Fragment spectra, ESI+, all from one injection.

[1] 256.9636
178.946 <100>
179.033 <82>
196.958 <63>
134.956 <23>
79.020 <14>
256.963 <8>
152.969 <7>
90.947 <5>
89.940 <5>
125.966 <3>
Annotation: Likely inorganic or metal-containing ion. tR 2.4 min.

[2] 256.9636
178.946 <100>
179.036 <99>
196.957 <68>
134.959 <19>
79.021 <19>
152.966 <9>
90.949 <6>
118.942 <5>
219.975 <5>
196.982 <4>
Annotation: Likely inorganic or metal-containing ion. tR 2.5 min.

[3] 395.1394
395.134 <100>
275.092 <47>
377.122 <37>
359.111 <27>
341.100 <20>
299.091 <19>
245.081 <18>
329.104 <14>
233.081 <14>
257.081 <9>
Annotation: Tentatively aloesin, CC(=O)Cc1cc(=O)c2c(C)cc(O)c(C3OC(CO)C(O)C(O)C3O)c2o1 (C19H22O9, [M+H]+). Class: Organooxygen compounds. tR 2.5 min.
Peaks: 233.081 C13H13O4+ (loss of C6H10O5) | 245.081 C14H13O4+ (loss of C5H10O5) | 257.081 C15H13O4+ (loss of C4H10O5) | 275.092 C15H15O5+ (loss of C4H8O4) | 299.091 C17H15O5+ (loss of C2H8O4) | 329.104 C18H17O6+ (loss of CH6O3) | 359.111 C19H19O7+ (loss of 2 H2O) | 377.122 C19H21O8+ (loss of H2O) | 395.134 C19H23O9+ precursor
Possible structures for C19H22O9 [M+H]+ (probability): aloesin, CC(=O)Cc1cc(=O)c2c(C)cc(O)c(C3OC(CO)C(O)C(O)C3O)c2o1 68% | not listed 32%

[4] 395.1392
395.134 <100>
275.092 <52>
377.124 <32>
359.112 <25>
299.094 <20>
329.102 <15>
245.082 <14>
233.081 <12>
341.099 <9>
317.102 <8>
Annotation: Tentatively aloesin, CC(=O)Cc1cc(=O)c2c(C)cc(O)c(C3OC(CO)C(O)C(O)C3O)c2o1 (C19H22O9, [M+H]+). Class: Organooxygen compounds. tR 2.5 min.
Peaks: 233.081 C13H13O4+ (loss of C6H10O5) | 245.082 C14H13O4+ (loss of C5H10O5) | 275.092 C15H15O5+ (loss of C4H8O4) | 299.094 C17H15O5+ (loss of C2H8O4) | 317.102 C17H17O6+ (loss of C2H6O3) | 329.102 C18H17O6+ (loss of CH6O3) | 359.112 C19H19O7+ (loss of 2 H2O) | 377.124 C19H21O8+ (loss of H2O) | 395.134 C19H23O9+ precursor
Possible structures for C19H22O9 [M+H]+ (probability): aloesin, CC(=O)Cc1cc(=O)c2c(C)cc(O)c(C3OC(CO)C(O)C(O)C3O)c2o1 69% | not listed 31%

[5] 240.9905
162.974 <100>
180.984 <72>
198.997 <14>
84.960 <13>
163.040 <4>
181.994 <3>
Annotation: Likely inorganic or metal-containing ion. tR 2.5 min.

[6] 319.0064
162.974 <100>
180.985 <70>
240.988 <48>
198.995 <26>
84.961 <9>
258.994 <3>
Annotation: Likely inorganic or metal-containing ion. tR 2.6 min.

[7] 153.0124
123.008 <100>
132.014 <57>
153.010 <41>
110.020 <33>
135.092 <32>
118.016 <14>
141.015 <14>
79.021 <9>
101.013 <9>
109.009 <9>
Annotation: No formula scored well. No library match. tR 2.6 min.

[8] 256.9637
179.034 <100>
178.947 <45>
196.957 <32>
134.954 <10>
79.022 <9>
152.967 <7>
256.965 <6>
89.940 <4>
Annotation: Likely inorganic or metal-containing ion. tR 2.7 min.

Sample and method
Mass spectrometer: Maxis II HD Bruker q-TOF
Sample metadata: material: NIH natural products library plate 15; method: filtering window 1 Da
Dataset: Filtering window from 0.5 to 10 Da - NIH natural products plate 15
Keywords: Spectral libraries, Filtering windows, NIH
